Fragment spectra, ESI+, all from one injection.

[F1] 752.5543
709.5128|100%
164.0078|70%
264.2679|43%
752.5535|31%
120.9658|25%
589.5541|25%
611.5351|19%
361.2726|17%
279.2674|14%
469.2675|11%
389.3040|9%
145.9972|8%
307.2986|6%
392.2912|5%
A weak lead: PE 38:3, C43H80NO8P, [M+H-H2O]+. This scan alone may not settle the call. RT = 59.9 min.
Peaks: 752.5535 precursor; 709.5128 C41H74O7P+; 589.5541 C39H73O3+; 392.2912 C20H43NO4P+; 389.3040 C25H41O3+; 361.2726 C23H37O3+; 307.2986 C21H39O+; 279.2674 C19H35O+; 264.2679 C18H34N+

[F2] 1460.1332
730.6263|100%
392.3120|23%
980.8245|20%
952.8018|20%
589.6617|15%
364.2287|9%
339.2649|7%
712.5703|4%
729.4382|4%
Best ion formula, uncertain: C82H161N2O14P2+. Another ion of the same compound would help confirm this. Some main peaks are unassigned, so the spectrum may be mixed. RT = 60.0 min

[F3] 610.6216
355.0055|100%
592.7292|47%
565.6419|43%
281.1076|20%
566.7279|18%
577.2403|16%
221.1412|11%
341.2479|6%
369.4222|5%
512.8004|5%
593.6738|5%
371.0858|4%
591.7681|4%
Likely siloxane background ion. This scan alone may not settle the call. RT = 60.2 min

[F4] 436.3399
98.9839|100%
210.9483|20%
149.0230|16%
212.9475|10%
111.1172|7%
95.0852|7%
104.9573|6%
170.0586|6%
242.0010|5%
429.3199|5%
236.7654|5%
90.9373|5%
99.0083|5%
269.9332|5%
Best ion formula, uncertain: C26H46NO4+. RT = 59.7 min

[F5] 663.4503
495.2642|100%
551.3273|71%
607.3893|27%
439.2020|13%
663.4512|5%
Likely Tris(2,4-di-tert-butylphenyl)phosphate, CC(C)(C)c1ccc(OP(=O)(Oc2ccc(C(C)(C)C)cc2C(C)(C)C)Oc2ccc(C(C)(C)C)cc2C(C)(C)C)c(C(C)(C)C)c1 (C42H63O4P, [M+H]+). Likely class: Organic phosphoric acids and derivatives. RT = 59.9 min.
Peaks: 663.4512 precursor; 607.3893 C38H56O4P+; 551.3273 C34H48O4P+; 495.2642 C30H40O4P+; 439.2020 C26H32O4P+
Candidates for C42H63O4P [M+H]+, with the chance of each: Tris(2,4-di-tert-butylphenyl)phosphate, CC(C)(C)c1ccc(OP(=O)(Oc2ccc(C(C)(C)C)cc2C(C)(C)C)Oc2ccc(C(C)(C)C)cc2C(C)(C)C)c(C(C)(C)C)c1 (0.80); tris(3,5-ditert-butylphenyl) phosphate, CC(C)(C)c1cc(OP(=O)(Oc2cc(C(C)(C)C)cc(C(C)(C)C)c2)Oc2cc(C(C)(C)C)cc(C(C)(C)C)c2)cc(C(C)(C)C)c1 (0.04); not listed (0.16)

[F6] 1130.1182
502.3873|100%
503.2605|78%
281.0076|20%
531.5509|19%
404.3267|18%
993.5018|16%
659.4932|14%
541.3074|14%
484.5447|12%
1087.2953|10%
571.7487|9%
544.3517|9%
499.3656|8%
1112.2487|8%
Best ion formula, uncertain: C72H145N4O4+. Another ion of the same compound would help confirm this. RT = 60.2 min

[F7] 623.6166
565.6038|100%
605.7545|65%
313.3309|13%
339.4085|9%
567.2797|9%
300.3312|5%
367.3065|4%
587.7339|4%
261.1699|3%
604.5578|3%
Likely inorganic or metal-containing ion. This scan alone may not settle the call. RT = 60.1 min

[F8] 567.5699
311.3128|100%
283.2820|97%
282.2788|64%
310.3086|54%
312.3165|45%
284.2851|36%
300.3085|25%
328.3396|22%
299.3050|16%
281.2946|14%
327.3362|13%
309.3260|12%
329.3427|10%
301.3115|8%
The ion is C36H73N2O2+. What was isolated is the M+2 isotope of that ion. RT = 60.1 min

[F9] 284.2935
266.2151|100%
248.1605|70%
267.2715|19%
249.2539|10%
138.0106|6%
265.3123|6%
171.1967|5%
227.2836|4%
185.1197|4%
Best ion formula, uncertain: C18H38NO+. RT = 60.0 min

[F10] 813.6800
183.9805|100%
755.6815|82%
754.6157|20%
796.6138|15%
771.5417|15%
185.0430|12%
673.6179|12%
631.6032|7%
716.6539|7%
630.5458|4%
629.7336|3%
Best ion formula, uncertain: C47H94N2O6P+. This scan alone may not settle the call. RT = 60.0 min

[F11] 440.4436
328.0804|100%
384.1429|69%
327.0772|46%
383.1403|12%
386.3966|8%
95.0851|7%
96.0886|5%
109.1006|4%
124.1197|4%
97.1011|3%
Best ion formula, uncertain: C28H58NO2+. This scan alone may not settle the call. Some main peaks are unassigned, so the spectrum may be mixed. RT = 59.5 min

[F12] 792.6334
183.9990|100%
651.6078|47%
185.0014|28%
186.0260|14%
Best ion formula, uncertain: C44H89NO8P+. What was isolated is the M+2 isotope of that ion. RT = 59.9 min

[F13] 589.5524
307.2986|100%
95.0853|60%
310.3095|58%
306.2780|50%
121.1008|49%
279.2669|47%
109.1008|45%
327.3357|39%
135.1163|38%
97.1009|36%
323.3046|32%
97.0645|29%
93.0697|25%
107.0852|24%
Best ion formula, uncertain: C39H73O3+. RT = 60.0 min.
Peaks: 307.2986 C21H39O+; 279.2669 C19H35O+; 135.1163 C10H15+; 121.1008 C9H13+; 109.1008 C8H13+; 107.0852 C8H11+; 97.1009 C7H13+; 97.0645 C6H9O+; 95.0853 C7H11+; 93.0697 C7H9+

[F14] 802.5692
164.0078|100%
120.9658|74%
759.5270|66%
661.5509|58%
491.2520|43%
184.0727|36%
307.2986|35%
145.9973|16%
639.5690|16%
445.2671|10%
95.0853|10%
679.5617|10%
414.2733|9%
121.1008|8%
Best ion formula, uncertain: C45H82NNaO7P+. Likely class: Glycerophospholipids. RT = 59.8 min.
Peaks: 759.5270 C43H77NaO7P+; 661.5509 C43H74NaO3+; 491.2520 C25H41NaO6P+; 445.2671 C21H43NaO6P+; 414.2733 C20H42NNaO4P+; 307.2986 C21H39O+; 164.0078 C2H8NNaO4P+; 145.9973 C2H6NNaO3P+; 121.1008 C9H13+; 95.0853 C7H11+

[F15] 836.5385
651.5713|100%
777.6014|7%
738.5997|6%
The ion is C46H79NO10P+. Likely class: Glycerophospholipids. This scan alone may not settle the call. RT = 59.8 min.
Peaks: 651.5713 C44H75O3+

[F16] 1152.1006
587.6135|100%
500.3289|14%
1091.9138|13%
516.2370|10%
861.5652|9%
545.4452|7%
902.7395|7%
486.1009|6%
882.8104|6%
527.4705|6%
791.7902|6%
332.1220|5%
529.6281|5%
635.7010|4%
Best ion formula, uncertain: C72H144N4NaO4+. Another ion of the same compound would help confirm this. Some main peaks are unassigned, so the spectrum may be mixed. RT = 60.2 min

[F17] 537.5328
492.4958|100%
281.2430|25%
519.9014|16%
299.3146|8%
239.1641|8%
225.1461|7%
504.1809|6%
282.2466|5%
The ion is C34H69N2O2+. This scan alone may not settle the call. RT = 59.5 min

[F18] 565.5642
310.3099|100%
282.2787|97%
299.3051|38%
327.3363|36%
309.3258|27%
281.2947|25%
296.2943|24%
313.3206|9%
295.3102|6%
Likely N-[2-(hexadecanoylamino)ethyl]octadecanamide, CCCCCCCCCCCCCCCCCC(=O)NCCNC(=O)CCCCCCCCCCCCCCC or a close isomer (C36H72N2O2, [M+H]+). Likely class: Fatty Acyls. RT = 59.7 min.
Peaks: 327.3363 C20H43N2O+; 313.3206 C19H41N2O+; 310.3099 C20H40NO+; 309.3258 C20H41N2+; 299.3051 C18H39N2O+; 296.2943 C19H38NO+; 295.3102 C19H39N2+; 282.2787 C18H36NO+; 281.2947 C18H37N2+
Candidates for C36H72N2O2 [M+H]+, with the chance of each: N-[2-(hexadecanoylamino)ethyl]octadecanamide, CCCCCCCCCCCCCCCCCC(=O)NCCNC(=O)CCCCCCCCCCCCCCC (0.73); not listed (0.27)

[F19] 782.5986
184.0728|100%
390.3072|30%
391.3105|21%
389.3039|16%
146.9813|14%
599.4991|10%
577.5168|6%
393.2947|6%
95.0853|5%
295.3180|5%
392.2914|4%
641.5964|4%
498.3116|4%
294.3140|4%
Best ion formula, uncertain: C45H85NO7P+. This scan alone may not settle the call. RT = 59.5 min.
Peaks: 641.5964 C40H82O3P+; 599.4991 C39H67O4+; 577.5168 C37H69O4+; 392.2914 C20H43NO4P+; 389.3039 C25H41O3+; 184.0728 C5H15NO4P+; 95.0853 C7H11+

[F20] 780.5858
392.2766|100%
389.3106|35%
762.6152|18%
The ion is C45H83NO7P+. This scan alone may not settle the call. RT = 59.8 min

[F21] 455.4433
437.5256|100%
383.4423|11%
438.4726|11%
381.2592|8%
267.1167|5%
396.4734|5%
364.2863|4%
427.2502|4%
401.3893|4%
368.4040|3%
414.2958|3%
Best ion formula, uncertain: C29H59O3+. This scan alone may not settle the call. Some main peaks are unassigned, so the spectrum may be mixed. RT = 59.4 min

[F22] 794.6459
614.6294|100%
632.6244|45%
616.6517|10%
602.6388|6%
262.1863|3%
The ion is C47H88NO8+. This scan alone may not settle the call. RT = 59.6 min

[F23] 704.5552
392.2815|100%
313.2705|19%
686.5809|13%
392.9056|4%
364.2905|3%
The ion is C39H79NO7P+. This scan alone may not settle the call. Some main peaks are unassigned, so the spectrum may be mixed. RT = 59.6 min

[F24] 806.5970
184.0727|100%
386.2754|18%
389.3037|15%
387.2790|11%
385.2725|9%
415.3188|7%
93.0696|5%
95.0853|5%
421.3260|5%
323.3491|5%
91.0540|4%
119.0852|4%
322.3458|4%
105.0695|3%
Best ion formula, uncertain: C47H85NO7P+. RT = 60.0 min.
Peaks: 415.3188 C27H43O3+; 389.3037 C25H41O3+; 385.2725 C25H37O3+; 184.0727 C5H15NO4P+; 95.0853 C7H11+; 93.0696 C7H9+; 91.0540 C7H7+

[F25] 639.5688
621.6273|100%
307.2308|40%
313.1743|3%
Best ion formula, uncertain: C43H75O3+. This scan alone may not settle the call. Some main peaks are unassigned, so the spectrum may be mixed. RT = 59.7 min

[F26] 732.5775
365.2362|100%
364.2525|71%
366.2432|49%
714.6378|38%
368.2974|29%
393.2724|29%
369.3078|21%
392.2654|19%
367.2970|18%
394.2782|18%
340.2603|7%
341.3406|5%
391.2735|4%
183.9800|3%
Best ion formula, uncertain: C41H81NO7P+. What was isolated is the M+2 isotope of that ion. RT = 59.9 min

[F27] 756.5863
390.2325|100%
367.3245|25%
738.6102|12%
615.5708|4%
Best ion formula, uncertain: C43H83NO7P+. Likely class: Glycerophospholipids. RT = 60.0 min

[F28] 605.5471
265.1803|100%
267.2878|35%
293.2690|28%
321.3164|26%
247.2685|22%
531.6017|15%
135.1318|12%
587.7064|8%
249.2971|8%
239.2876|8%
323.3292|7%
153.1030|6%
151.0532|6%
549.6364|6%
The ion is C39H73O4+. This scan alone may not settle the call. RT = 59.5 min

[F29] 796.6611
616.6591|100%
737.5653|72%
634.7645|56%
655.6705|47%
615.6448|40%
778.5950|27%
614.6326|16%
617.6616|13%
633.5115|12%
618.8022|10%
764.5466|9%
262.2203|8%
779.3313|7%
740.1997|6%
The ion is C47H90NO8+. This scan alone may not settle the call. RT = 59.8 min

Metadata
Organism or sample type: Mus musculus
Instrument: LTQ Orbitrap Velos
Run details: method: LC-MS/MS lipidomics, positive mode, C18 150 mm; time: 6 days; material: brain cortex; extract: MPLEx chloroform/methanol, lipid phase; treatment: wild-type West Nile virus; strain: C57BL/6J
Study: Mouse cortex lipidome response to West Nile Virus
